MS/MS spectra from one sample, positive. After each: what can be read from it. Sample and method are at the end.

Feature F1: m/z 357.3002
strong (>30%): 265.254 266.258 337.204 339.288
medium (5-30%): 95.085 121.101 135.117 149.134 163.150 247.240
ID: Composition C21H41O4+; not identified further. Observed at 574 s.

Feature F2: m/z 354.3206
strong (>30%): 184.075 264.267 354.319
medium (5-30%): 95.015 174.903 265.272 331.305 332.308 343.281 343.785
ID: No confident formula. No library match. Observed at 584 s.

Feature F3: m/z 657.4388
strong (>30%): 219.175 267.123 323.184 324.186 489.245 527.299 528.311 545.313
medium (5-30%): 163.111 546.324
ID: Tentatively CC(C)(C)c1cc(CCC(=O)OCC(CO)(CO)COC(=O)CCc2cc(C(C)(C)C)c(O)c(C(C)(C)C)c2)cc(C(C)(C)C)c1O (C39H60O8, [M+H]+). This scan alone may not settle the call. Estimated probability 0.54. Observed at 585 s.
Structure candidates for C39H60O8 [M+H]+, most likely first: 0.54 CC(C)(C)c1cc(CCC(=O)OCC(CO)(CO)COC(=O)CCc2cc(C(C)(C)C)c(O)c(C(C)(C)C)c2)cc(C(C)(C)C)c1O | 0.05 CC(C)(C)c1cc(CCC(=O)OCC(C)(COC(=O)CCc2cc(C(C)(C)C)c(O)c(C(C)(C)C)c2)C(O)O)cc(C(C)(C)C)c1O | 0.41 not listed
Peak formulas, by exact mass: m/z 219.175 C15H23O+ | m/z 267.123 C14H19O5+ | m/z 323.184 C18H27O5+ | m/z 324.186 C25H24+• | m/z 527.299 C31H43O7+ | m/z 545.313 C31H45O8+

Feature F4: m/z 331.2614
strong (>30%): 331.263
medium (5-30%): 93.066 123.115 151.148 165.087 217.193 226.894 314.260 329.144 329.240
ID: Composition C22H35O2+; not identified further. This scan alone may not settle the call. Observed at 594 s.

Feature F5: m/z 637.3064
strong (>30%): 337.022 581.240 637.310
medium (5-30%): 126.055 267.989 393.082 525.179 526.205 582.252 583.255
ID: No confident formula. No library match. Observed at 596 s.

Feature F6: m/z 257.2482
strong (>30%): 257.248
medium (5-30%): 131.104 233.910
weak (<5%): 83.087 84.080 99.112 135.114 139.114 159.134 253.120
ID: No confident formula. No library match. Observed at 603 s.

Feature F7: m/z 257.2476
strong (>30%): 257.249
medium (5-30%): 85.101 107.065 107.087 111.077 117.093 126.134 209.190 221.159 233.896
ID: Ion C16H33O2+, likely [M+H]+ of C16H32O2; structure open. Observed at 604 s.

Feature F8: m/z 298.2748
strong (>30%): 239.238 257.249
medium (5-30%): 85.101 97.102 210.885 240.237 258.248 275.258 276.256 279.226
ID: Composition C18H36NO2+; not identified further. This scan alone may not settle the call. Observed at 604 s.

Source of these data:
Organism: Mus musculus
Mass spectrometer: maXis
Material: fetal intestine
Project: CalTech murine model autism study
